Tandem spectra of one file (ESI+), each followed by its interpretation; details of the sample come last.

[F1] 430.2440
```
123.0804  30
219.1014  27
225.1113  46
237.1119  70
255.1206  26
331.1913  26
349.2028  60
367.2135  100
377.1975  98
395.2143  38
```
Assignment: Ion C21H36NO8+, likely [M+NH4]+ of C21H32O8; structure open. Estimated probability 0.90. It comes off at 424 s.
Fragment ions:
  123.0804: C8H11O+
  219.1014: C13H15O3+
  225.1113: C12H17O4+
  237.1119: C13H17O4+
  331.1913: C20H27O4+ (loss of CH9NO4)

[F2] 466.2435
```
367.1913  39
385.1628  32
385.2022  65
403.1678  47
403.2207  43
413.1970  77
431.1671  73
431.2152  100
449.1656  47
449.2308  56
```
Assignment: The ion is C24H36NO8+. It comes off at 426 s.

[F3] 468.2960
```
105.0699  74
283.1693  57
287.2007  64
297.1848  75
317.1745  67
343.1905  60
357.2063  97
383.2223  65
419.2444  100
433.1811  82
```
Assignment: Ion C25H42NO7+, likely [M+NH4]+ of C25H38O7; structure open. Estimated probability 0.78. It comes off at 429 s.
Fragment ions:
  105.0699: C8H9+
  287.2007: C19H27O2+
  357.2063: C22H29O4+
  383.2223: C24H31O4+ (loss of CH11NO3)

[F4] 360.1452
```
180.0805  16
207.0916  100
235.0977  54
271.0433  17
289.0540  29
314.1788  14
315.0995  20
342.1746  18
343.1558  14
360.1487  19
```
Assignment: Ion C20H18N5O2+, likely [M+H]+ of C20H17N5O2; structure open. Class: Benzene and substituted derivatives. This scan alone may not settle the call. Estimated probability 0.85. It comes off at 431 s.
Fragment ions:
  180.0805: C13H10N+
  207.0916: C14H11N2+
  235.0977: C14H11N4+
  315.0995: C19H13N3O2+•
  360.1487: C20H18N5O2+ precursor

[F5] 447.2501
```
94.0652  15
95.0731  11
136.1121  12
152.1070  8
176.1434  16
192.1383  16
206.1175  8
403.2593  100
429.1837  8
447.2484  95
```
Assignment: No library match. No confident formula. Losses from the precursor: CO2 to 403.2593. Small ions: 152.1070 C9H14NO+, 136.1121 C9H14N+, 94.0652 C6H8N+. It comes off at 434 s.

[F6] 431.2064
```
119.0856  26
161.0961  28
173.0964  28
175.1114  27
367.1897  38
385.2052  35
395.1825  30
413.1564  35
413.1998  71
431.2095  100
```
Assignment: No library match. No confident formula. Losses from the precursor: CH2O2 + H2O to 367.1897. Small ions: 119.0856 C9H11+. It comes off at 435 s.

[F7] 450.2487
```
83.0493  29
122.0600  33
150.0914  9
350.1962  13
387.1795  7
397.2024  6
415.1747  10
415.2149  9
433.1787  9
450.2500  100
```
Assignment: The ion is C24H36NO7+. This scan alone may not settle the call. Estimated probability 0.97. It comes off at 435 s.
Fragment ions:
  83.0493: C5H7O+
  150.0914: C9H12NO+
  350.1962: C19H28NO5+
  387.1795: C22H27O6+ (loss of C2H9NO)
  450.2500: C24H36NO7+ precursor

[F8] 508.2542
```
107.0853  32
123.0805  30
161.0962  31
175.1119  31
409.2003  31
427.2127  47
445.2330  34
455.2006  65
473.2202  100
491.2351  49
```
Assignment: Ion C26H38NO9+, likely [M+NH4]+ of C26H34O9; structure open. Estimated probability 0.96. It comes off at 435 s.
Fragment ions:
  107.0853: C8H11+
  123.0805: C8H11O+
  161.0962: C11H13O+
  175.1119: C12H15O+
  409.2003: C25H29O5+ (loss of CH9NO4)
  427.2127: C25H31O6+ (loss of CH7NO3)

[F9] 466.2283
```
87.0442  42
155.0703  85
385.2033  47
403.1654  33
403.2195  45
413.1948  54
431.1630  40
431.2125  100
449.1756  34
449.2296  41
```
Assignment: The ion is C20H36NO11+. This scan alone may not settle the call. It comes off at 437 s.

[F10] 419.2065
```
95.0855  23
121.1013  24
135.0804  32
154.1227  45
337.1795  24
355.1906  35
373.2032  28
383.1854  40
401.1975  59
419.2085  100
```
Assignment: The ion is C23H31O7+. Estimated probability 1.00. It comes off at 439 s.
Fragment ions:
  95.0855: C7H11+
  121.1013: C9H13+
  135.0804: C9H11O+
  337.1795: C22H25O3+ (loss of CH6O4)
  355.1906: C22H27O4+ (loss of CH2O2 + H2O)
  383.1854: C23H27O5+ (loss of 2 H2O)
  419.2085: C23H31O7+ precursor

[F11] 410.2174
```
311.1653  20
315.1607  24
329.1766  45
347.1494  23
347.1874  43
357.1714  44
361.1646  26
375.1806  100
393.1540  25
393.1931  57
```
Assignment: The ion is C21H32NO7+. This scan alone may not settle the call. It comes off at 439 s.

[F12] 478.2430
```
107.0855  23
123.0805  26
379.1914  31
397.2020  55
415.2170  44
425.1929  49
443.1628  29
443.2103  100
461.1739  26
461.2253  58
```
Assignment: Ion C25H36NO8+, likely [M+NH4]+ of C25H32O8; structure open. Estimated probability 0.97. It comes off at 440 s.
Fragment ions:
  107.0855: C8H11+
  123.0805: C8H11O+
  379.1914: C24H27O4+ (loss of CH9NO4)
  397.2020: C24H29O5+ (loss of CH7NO3)

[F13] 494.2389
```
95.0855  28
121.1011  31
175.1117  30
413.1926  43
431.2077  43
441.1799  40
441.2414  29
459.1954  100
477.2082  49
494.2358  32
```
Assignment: Ion C25H36NO9+, likely [M+NH4]+ of C25H32O9; structure open. Estimated probability 0.96. It comes off at 440 s.
Fragment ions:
  95.0855: C7H11+
  121.1011: C9H13+
  175.1117: C12H15O+
  494.2358: C25H36NO9+ precursor

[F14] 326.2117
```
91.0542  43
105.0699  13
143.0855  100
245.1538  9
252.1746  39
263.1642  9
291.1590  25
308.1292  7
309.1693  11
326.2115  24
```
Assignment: [M+H]+ of C21H27NO2, probably Norpropoxyphene, CCC(=O)OC(Cc1ccccc1)(c1ccccc1)C(C)CNC. Estimated probability 0.80. It comes off at 441 s.
Structure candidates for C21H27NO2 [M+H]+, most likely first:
  Norpropoxyphene, CCC(=O)OC(Cc1ccccc1)(c1ccccc1)C(C)CNC 80%
  [3-(dimethylamino)-2-methyl-1,1-diphenylpropyl] propanoate, CCC(=O)OC(c1ccccc1)(c1ccccc1)C(C)CN(C)C 5%
  something else 15%
Fragment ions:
  91.0542: C7H7+ benzyl/tropylium
  105.0699: C8H9+
  143.0855: C11H11+
  245.1538: C16H21O2+ (loss of C5H7N)
  252.1746: C18H22N+ (*C(Cc1ccccc1)(c1ccccc1)C(C)CNC)
  326.2115: C21H28NO2+ precursor

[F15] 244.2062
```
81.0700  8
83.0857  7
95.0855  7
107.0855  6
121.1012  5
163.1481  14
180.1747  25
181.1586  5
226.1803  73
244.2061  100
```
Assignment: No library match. No confident formula. Small ions: 163.1481 C12H19+, 121.1012 C9H13+, 107.0855 C8H11+, 95.0855 C7H11+, 83.0857 C6H11+, 81.0700 C6H9+. It comes off at 442 s.

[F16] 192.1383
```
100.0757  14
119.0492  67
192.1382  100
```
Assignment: [M+H]+ of C12H17NO; best candidate, uncertain: DEET, CCN(CC)C(=O)c1cccc(C)c1. Class: Benzene and substituted derivatives. Estimated probability 0.61. It comes off at 445 s.
Structure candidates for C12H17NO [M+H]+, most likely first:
  DEET, CCN(CC)C(=O)c1cccc(C)c1 61%
  something else 39%
Fragment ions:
  100.0757: C5H10NO+ (loss of C7H8)
  119.0492: C8H7O+ (loss of C4H11N)
  192.1382: C12H18NO+ precursor

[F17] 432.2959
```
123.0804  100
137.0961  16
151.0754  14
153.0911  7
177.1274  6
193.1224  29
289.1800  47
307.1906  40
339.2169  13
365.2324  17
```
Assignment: Ion C22H42NO7+, likely [M+NH4]+ of C22H38O7; structure open. Estimated probability 0.83. It comes off at 446 s.
Structure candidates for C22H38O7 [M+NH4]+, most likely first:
  CCC1OC(=O)C(C)C(=O)C(C)CC(C)(OC)CC(C)C(=O)C(C)C(O)C1(C)O 11%
  COC1C(C)CC2(CO2)C(=O)C(C)C(O)C(C)C(C)OC(=O)C(C)C(OC)C1C 5%
  CCC1OC(=O)C(C)C(O)C(C)C2OC3(OC1(C)C(O)C3C)C(C)CC2(C)OC 4%
  something else 80%
Fragment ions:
  123.0804: C8H11O+
  137.0961: C9H13O+
  151.0754: C9H11O2+
  153.0911: C9H13O2+
  177.1274: C12H17O+
  193.1224: C12H17O2+
  339.2169: C19H31O5+ (loss of C3H11NO2)
  365.2324: C21H33O5+ (loss of CH9NO2)

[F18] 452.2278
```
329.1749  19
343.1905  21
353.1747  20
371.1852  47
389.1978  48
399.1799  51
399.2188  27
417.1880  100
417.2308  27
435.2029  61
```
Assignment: Ion C23H34NO8+, likely [M+NH4]+ of C23H30O8; structure open. Estimated probability 0.97. It comes off at 447 s.
Fragment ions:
  329.1749: C20H25O4+
  343.1905: C21H27O4+
  353.1747: C22H25O4+ (loss of CH9NO4)
  371.1852: C22H27O5+ (loss of CH7NO3)
  399.1799: C23H27O6+ (loss of 2 H2O + NH3)

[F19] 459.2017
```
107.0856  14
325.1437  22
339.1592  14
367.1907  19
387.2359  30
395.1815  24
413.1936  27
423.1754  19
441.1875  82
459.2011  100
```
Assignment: Ion formula probably C25H31O8+. Estimated probability 0.82. It comes off at 448 s.
Fragment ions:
  107.0856: C8H11+
  325.1437: C20H21O4+
  339.1592: C21H23O4+
  367.1907: C23H27O4+ (loss of C2H4O4)
  459.2011: C25H31O8+ precursor

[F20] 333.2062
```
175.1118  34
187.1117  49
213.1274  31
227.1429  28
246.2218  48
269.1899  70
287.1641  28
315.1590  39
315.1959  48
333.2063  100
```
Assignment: Ion C20H29O4+, likely [M+H]+ of C20H28O4; structure open. Estimated probability 0.89. It comes off at 449 s.
Fragment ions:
  175.1118: C12H15O+
  187.1117: C13H15O+
  213.1274: C15H17O+
  227.1429: C16H19O+
  269.1899: C19H25O+ (loss of CH2O2 + H2O)
  287.1641: C18H23O3+ (loss of C2H6O)
  315.1959: C20H27O3+ (loss of H2O)
  333.2063: C20H29O4+ precursor

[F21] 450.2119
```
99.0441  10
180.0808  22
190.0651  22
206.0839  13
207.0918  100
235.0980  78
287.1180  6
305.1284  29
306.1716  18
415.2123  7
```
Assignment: Ion C24H28N5O4+, likely [M+H]+ of C24H27N5O4; structure open. Estimated probability 0.83. It comes off at 451 s.
Structure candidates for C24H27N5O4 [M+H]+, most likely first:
  CC(=O)CCC(=O)N(Cc1ccc(-c2ccccc2-c2nn[nH]n2)cc1)C(C(=O)O)C(C)C 47%
  something else 53%
Fragment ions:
  99.0441: C5H7O2+
  180.0808: C13H10N+
  190.0651: C14H8N+
  206.0839: C14H10N2+•
  207.0918: C14H11N2+
  235.0980: C14H11N4+
  287.1180: C19H15N2O+
  305.1284: C19H17N2O2+
  306.1716: C18H20N5+

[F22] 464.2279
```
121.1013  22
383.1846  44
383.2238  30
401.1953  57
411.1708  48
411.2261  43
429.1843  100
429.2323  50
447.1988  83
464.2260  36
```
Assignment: Ion formula probably C24H34NO8+. Estimated probability 0.79. It comes off at 452 s.
Fragment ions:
  121.1013: C9H13+
  383.1846: C23H27O5+ (loss of CH7NO3)
  401.1953: C23H29O6+ (loss of CH5NO2)
  411.2261: C21H33NO7+•
  464.2260: C24H34NO8+ precursor

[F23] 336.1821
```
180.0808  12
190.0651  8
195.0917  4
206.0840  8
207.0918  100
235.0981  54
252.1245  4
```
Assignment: [M+H]+ of C19H21N5O, probably N-[[4-[2-(2H-tetrazol-5-yl)phenyl]phenyl]methyl]pentanamide, CCCCC(=O)NCc1ccc(-c2ccccc2-c2nn[nH]n2)cc1. Class: Benzene and substituted derivatives. Estimated probability 0.74. It comes off at 457 s.
Structure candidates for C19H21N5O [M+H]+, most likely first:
  N-[[4-[2-(2H-tetrazol-5-yl)phenyl]phenyl]methyl]pentanamide, CCCCC(=O)NCc1ccc(-c2ccccc2-c2nn[nH]n2)cc1 74%
  something else 26%
Fragment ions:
  180.0808: C13H10N+
  190.0651: C14H8N+
  195.0917: C13H11N2+
  207.0918: C14H11N2+
  235.0981: C14H11N4+ (*Cc1ccc(-c2ccccc2-c2nn[nH]n2)cc1)
  252.1245: C14H14N5+ (*NCc1ccc(-c2ccccc2-c2nn[nH]n2)cc1)

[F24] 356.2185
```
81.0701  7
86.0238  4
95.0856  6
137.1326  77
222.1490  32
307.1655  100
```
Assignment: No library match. Ranked ion formulas (unconfirmed): C17H30N3O5+ 0.86. The first would be C17H29N3O5 as [M+H]+. If C17H30N3O5+: peaks explained: 307.1655 C16H23N2O4+, 222.1490 C13H20NO2+, 137.1326 C10H17+, 95.0856 C7H11+, 86.0238 C3H4NO2+, 81.0701 C6H9+. It comes off at 458 s.

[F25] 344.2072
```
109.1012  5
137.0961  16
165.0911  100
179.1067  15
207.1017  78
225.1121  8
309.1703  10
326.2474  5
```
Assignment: Tentatively CC(=O)OC1C=C(CO)C(=O)C(OC(=O)CC(C)C)C1C(C)C or a related isomer (C17H26O6, [M+NH4]+). Class: Prenol lipids. Estimated probability 0.55. It comes off at 460 s.
Structure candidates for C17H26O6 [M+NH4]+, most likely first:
  CC(=O)OC1C=C(CO)C(=O)C(OC(=O)CC(C)C)C1C(C)C 15%
  CCC(C)C(=O)OC1C=C(CO)C(=O)C(OC(C)=O)C1C(C)C 6%
  something else 79%
Fragment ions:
  109.1012: C8H13+
  137.0961: C9H13O+
  165.0911: C10H13O2+
  179.1067: C11H15O2+
  225.1121: C12H17O4+
  309.1703: C17H25O5+ (loss of H2O + NH3)

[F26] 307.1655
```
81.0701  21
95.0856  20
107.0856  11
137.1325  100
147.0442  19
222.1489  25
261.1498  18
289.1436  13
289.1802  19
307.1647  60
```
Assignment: Ion formula probably C16H23N2O4+. This spectrum alone may not be enough to confirm it. Estimated probability 0.75. It comes off at 461 s.
Fragment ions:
  81.0701: C6H9+
  95.0856: C7H11+
  107.0856: C8H11+
  137.1325: C10H17+
  147.0442: C9H7O2+
  222.1489: C13H20NO2+ (loss of C3H3NO2)
  307.1647: C16H23N2O4+ precursor

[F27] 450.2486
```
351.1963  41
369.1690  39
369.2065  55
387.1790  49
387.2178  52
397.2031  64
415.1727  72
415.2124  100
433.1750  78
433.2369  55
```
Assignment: Ion C24H36NO7+, likely [M+NH4]+ of C24H32O7; structure open. Estimated probability 0.86. It comes off at 462 s.
Fragment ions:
  351.1963: C23H27O3+ (loss of CH9NO4)
  369.1690: C22H25O5+ (loss of C2H11NO2)
  369.2065: C23H29O4+ (loss of CH7NO3)
  415.2124: C24H31O6+ (loss of H2O + NH3)

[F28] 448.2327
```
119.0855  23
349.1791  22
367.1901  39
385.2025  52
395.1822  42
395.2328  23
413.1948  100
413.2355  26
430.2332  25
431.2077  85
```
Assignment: Ion C24H34NO7+, likely [M+NH4]+ of C24H30O7; structure open. Estimated probability 0.78. It comes off at 464 s.
Fragment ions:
  119.0855: C9H11+
  349.1791: C23H25O3+ (loss of CH9NO4)
  367.1901: C23H27O4+ (loss of CH7NO3)
  413.1948: C24H29O6+ (loss of H2O + NH3)

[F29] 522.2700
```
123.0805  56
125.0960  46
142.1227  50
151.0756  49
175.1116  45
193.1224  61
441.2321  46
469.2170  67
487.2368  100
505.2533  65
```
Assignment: The ion is C27H40NO9+. Estimated probability 0.98. It comes off at 465 s.
Fragment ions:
  123.0805: C8H11O+
  125.0960: C8H13O+
  151.0756: C9H11O2+
  175.1116: C12H15O+
  193.1224: C12H17O2+

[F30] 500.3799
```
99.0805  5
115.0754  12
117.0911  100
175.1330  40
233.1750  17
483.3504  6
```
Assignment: [M+NH4]+ of C24H50O9, probably PPG (8), CC(O)COC(C)COC(C)COC(C)COC(C)COC(C)COC(C)COC(C)CO. Class: Organooxygen compounds. Estimated probability 0.76. It comes off at 467 s.
Structure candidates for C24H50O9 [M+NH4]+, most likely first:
  PPG (8), CC(O)COC(C)COC(C)COC(C)COC(C)COC(C)COC(C)COC(C)CO 76%
  OCCCOCCCOCCCOCCCOCCCOCCCOCCCOCCCO 5%
  CC(O)COC(C)COC(C)COC(C)COCC(C)OCC(C)OCC(C)OCC(C)O 4%
  something else 15%
Fragment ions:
  99.0805: C6H11O+
  115.0754: C6H11O2+
  117.0911: C6H13O2+
  175.1330: C9H19O3+
  233.1750: C12H25O4+

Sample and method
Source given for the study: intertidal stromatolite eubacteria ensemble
Instrument: Q Exactive
Study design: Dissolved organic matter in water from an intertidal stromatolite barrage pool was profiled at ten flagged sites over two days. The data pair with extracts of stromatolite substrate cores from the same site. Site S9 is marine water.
Material: pool water (dissolved organic matter)
Setting: stromatolite barrage pool
Extract: methanol (100%)
Site: S1
Method: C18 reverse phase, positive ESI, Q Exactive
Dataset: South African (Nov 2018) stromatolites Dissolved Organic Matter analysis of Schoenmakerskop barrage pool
